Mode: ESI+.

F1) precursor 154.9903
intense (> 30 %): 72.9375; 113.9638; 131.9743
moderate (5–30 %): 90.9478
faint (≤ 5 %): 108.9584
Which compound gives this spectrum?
Likely inorganic or metal-containing ion. Eluted at 14.5 min.

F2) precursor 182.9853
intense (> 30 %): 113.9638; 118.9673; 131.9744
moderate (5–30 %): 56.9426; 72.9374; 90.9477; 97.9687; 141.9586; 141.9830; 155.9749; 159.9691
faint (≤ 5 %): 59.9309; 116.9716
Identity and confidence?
Likely inorganic or metal-containing ion. Eluted at 14.5 min.

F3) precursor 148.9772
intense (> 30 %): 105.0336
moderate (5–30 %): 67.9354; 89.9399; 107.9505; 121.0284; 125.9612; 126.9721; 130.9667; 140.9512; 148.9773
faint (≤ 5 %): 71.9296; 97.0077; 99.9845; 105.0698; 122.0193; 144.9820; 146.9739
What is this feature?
Likely inorganic or metal-containing ion. A better scan would help confirm this. Eluted at 14.6 min.

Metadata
MS platform: Q Exactive
Study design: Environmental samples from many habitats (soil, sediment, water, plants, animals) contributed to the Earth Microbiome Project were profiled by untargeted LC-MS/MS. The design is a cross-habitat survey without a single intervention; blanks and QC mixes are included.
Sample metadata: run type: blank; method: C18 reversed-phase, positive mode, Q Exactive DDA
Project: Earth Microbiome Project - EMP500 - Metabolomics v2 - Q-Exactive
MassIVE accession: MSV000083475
